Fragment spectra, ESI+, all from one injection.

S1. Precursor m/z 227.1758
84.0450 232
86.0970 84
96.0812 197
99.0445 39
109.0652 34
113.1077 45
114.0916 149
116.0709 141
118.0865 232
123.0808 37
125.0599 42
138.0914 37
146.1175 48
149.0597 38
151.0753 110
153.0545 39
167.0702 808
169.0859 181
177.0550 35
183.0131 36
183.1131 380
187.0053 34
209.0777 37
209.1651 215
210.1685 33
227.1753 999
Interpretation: Composition C12H23N2O2+; not identified further. Eluted at 56 s.
Annotated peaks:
227.1753 = precursor
209.1651 = C12H21N2O+
183.1131 = C9H15N2O2+
146.1175 = C7H16NO2+
138.0914 = C8H12NO+
125.0599 = C7H9O2+
118.0865 = C5H12NO2+
116.0709 = C5H10NO2+
114.0916 = C6H12NO+
113.1077 = C6H13N2+
109.0652 = C7H9O+
99.0445 = C5H7O2+
96.0812 = C6H10N+
86.0970 = C5H12N+
84.0450 = C4H6NO+

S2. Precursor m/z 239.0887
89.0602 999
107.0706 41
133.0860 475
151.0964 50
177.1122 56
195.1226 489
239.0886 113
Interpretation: Likely formula C10H16O5 ([M+Na]+, ion C10H16NaO5+). A better scan would help confirm this. Eluted at 56 s.
Annotated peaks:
239.0886 = precursor
151.0964 = C6H15O4+
133.0860 = C6H13O3+
107.0706 = C4H11O3+
89.0602 = C4H9O2+

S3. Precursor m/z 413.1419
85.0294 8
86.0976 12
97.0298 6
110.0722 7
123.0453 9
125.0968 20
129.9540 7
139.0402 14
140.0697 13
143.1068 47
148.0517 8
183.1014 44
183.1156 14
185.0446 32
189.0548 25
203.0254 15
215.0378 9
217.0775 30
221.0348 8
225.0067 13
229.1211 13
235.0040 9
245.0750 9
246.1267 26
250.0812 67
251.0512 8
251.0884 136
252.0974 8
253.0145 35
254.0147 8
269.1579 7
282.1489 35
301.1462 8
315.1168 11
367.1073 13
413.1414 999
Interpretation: Likely formula C17H26O10 ([M+Na]+, ion C17H26NaO10+). A better scan would help confirm this. Eluted at 56 s.
Annotated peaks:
413.1414 = precursor
251.0884 = C11H16NaO5+
250.0812 = C11H15NaO5+•
229.1211 = C13H18NaO2+
189.0548 = C11H9O3+
185.0446 = C8H9O5+
183.1014 = C10H15O3+
143.1068 = C8H15O2+
85.0294 = C4H5O2+
Ranked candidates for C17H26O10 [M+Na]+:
COc1cc(CC(O)CO)cc(OC)c1OC1OC(CO)C(O)C(O)C1O 0.43
none of these 0.57

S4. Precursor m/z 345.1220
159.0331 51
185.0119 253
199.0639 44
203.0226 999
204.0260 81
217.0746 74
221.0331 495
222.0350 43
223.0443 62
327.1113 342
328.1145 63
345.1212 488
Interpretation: Mass differences fit H2O to 327.1113. Candidate ion formulas, none certain: C14H22N2O6P+ (score 0.11, explains 75%). Eluted at 57 s.

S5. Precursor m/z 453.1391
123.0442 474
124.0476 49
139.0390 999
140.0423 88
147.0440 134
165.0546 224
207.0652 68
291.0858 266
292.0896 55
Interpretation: [M+H]+ of C21H24O11; a weak lead is Catechin 7-O-glucopyranoside, OCC1OC(Oc2cc(O)c3c(c2)OC(c2ccc(O)c(O)c2)C(O)C3)C(O)C(O)C1O or something close to it. Eluted at 57 s.
Annotated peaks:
291.0858 = C15H15O6+
207.0652 = C11H11O4+
165.0546 = C9H9O3+
147.0440 = C9H7O2+
139.0390 = C7H7O3+
123.0442 = C7H7O2+
Ranked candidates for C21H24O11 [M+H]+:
Catechin 7-O-glucopyranoside, OCC1OC(Oc2cc(O)c3c(c2)OC(c2ccc(O)c(O)c2)C(O)C3)C(O)C(O)C1O 0.50
Catechin-5-O-glucoside, OCC1OC(Oc2cc(O)cc3c2CC(O)C(c2ccc(O)c(O)c2)O3)C(O)C(O)C1O 0.17
Catechin 4'-O-glucopyranoside, OCC1OC(Oc2ccc(C3Oc4cc(O)cc(O)c4CC3O)cc2O)C(O)C(O)C1O 0.07
Catechin 3'-glucoside, OCC1OC(Oc2cc(C3Oc4cc(O)cc(O)c4CC3O)ccc2O)C(O)C(O)C1O 0.05
none of these 0.21

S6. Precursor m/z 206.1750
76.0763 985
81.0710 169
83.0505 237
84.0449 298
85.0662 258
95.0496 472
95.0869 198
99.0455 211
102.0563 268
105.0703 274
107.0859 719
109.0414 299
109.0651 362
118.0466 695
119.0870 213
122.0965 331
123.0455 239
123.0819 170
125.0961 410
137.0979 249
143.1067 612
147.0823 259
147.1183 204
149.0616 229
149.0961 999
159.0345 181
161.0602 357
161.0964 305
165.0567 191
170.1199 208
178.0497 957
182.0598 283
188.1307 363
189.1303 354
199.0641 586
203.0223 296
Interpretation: Ion formula probably C10H24NO3+. Some main peaks are unassigned, so the spectrum may be mixed. Eluted at 57 s.

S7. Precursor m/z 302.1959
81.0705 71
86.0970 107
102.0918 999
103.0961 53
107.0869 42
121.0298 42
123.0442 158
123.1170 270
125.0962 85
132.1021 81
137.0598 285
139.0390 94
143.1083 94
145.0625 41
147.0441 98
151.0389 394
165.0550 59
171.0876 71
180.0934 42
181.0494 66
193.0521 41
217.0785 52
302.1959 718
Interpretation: [M+H]+ of C15H27NO5; best candidate, uncertain: CC1(C)CC(OC(=O)CCC(=O)O)CC(C)(C)N1CCO. Eluted at 58 s.
Annotated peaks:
302.1959 = precursor
165.0550 = C9H9O3+
151.0389 = C8H7O3+
147.0441 = C9H7O2+
139.0390 = C7H7O3+
137.0598 = C8H9O2+
132.1021 = C6H14NO2+
123.1170 = C9H15+
123.0442 = C7H7O2+
102.0918 = C5H12NO+
86.0970 = C5H12N+
81.0705 = C6H9+
Ranked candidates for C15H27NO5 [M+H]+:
CC1(C)CC(OC(=O)CCC(=O)O)CC(C)(C)N1CCO 0.69
none of these 0.31

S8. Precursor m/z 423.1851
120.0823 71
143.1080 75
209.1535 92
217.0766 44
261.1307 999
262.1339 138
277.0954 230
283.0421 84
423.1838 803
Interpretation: Ion formula probably C16H32NaO11+. A better scan would help confirm this. Eluted at 58 s.
Annotated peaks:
423.1838 = precursor
261.1307 = C10H22NaO6+
209.1535 = C13H21O2+

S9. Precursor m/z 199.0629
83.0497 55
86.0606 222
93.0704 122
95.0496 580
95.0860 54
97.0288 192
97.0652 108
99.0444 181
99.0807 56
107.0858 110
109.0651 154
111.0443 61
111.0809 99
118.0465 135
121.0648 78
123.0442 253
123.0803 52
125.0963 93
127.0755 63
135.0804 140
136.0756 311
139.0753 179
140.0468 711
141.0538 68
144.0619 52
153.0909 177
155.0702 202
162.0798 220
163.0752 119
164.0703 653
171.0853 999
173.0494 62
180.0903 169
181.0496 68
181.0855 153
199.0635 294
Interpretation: Low-mass fragments fit 135.0804 C9H11O+, 121.0648 C8H9O+, 111.0809 C7H11O+, 109.0651 C7H9O+, 107.0858 C8H11+, 97.0652 C6H9O+, 95.0860 C7H11+, 95.0496 C6H7O+, 93.0704 C7H9+, 86.0606 C4H8NO+, 83.0497 C5H7O+. Eluted at 58 s.

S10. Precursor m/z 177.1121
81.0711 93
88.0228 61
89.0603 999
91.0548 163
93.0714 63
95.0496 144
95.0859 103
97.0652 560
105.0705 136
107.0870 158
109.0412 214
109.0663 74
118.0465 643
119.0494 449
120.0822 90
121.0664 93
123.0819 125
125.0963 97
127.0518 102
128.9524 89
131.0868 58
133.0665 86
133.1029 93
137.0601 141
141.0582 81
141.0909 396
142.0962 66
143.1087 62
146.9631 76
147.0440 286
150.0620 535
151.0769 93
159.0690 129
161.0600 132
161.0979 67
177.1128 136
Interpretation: Composition C8H17O4+; not identified further. Eluted at 58 s.

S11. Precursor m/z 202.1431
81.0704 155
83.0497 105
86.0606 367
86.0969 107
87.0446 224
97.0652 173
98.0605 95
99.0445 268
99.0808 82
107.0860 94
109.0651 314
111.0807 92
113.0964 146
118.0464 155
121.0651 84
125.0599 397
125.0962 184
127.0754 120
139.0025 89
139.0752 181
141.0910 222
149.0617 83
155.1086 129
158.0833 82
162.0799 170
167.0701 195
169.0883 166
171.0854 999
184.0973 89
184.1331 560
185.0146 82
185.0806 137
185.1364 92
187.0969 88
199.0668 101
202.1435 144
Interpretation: Ion formula probably C10H20NO3+. Eluted at 59 s.
Annotated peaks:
202.1435 = precursor
184.1331 = C10H18NO2+
141.0910 = C8H13O2+
139.0752 = C8H11O2+
127.0754 = C7H11O2+
125.0599 = C7H9O2+
121.0651 = C8H9O+
113.0964 = C7H13O+
111.0807 = C7H11O+
109.0651 = C7H9O+
107.0860 = C8H11+
99.0808 = C6H11O+
99.0445 = C5H7O2+
98.0605 = C5H8NO+
97.0652 = C6H9O+
87.0446 = C4H7O2+
86.0969 = C5H12N+
86.0606 = C4H8NO+
83.0497 = C5H7O+
81.0704 = C6H9+

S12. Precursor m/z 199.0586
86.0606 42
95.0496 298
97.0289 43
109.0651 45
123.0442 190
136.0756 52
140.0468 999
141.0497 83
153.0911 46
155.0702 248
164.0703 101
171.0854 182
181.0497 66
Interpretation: Low-mass fragments fit 155.0702 C8H11O3+, 136.0756 C8H10NO+, 123.0442 C7H7O2+, 95.0496 C6H7O+. Eluted at 60 s.

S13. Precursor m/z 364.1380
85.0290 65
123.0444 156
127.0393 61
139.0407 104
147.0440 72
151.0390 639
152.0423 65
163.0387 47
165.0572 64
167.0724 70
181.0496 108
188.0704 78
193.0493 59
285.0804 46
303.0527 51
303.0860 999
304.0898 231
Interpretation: Ion formula probably C18H22NO7+. Eluted at 62 s.
Annotated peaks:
303.0860 = C16H15O6+
193.0493 = C10H9O4+
188.0704 = C11H10NO2+
181.0496 = C9H9O4+
163.0387 = C9H7O3+
151.0390 = C8H7O3+
147.0440 = C9H7O2+
127.0393 = C6H7O3+
123.0444 = C7H7O2+
85.0290 = C4H5O2+

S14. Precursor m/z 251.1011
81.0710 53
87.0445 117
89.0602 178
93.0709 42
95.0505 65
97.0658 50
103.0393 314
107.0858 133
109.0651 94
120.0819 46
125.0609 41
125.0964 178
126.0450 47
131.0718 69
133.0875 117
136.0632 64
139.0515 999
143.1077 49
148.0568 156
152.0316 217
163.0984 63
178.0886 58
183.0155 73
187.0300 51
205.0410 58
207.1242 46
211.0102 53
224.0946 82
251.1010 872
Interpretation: Ion formula probably C10H16N2NaO4+. A better scan would help confirm this. Eluted at 63 s.
Annotated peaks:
251.1010 = precursor
152.0316 = C5H7NNaO3+
143.1077 = C8H15O2+
109.0651 = C7H9O+
107.0858 = C8H11+
103.0393 = C4H7O3+
97.0658 = C6H9O+
93.0709 = C7H9+
89.0602 = C4H9O2+
87.0445 = C4H7O2+
Ranked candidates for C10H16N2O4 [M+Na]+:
3-(3,6-dioxo-5-propan-2-ylpiperazin-2-yl)propanoic acid, CC(C)C1NC(=O)C(CCC(=O)O)NC1=O 0.23
none of these 0.77

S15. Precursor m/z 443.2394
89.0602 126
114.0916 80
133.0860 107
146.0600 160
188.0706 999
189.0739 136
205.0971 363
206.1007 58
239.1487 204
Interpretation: Low-mass fragments fit 133.0860 C6H13O3+, 114.0916 C6H12NO+, 89.0602 C4H9O2+. Eluted at 64 s.

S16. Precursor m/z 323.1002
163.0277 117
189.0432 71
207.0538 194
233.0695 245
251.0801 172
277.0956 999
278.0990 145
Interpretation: Likely metal adduct ion. Eluted at 65 s.

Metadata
Sample origin: Homo sapiens
Mass spectrometer: Q Exactive
Preparation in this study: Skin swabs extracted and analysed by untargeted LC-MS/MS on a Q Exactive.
This injection: material: skin swab
Study: MS Person Group 2
Tags: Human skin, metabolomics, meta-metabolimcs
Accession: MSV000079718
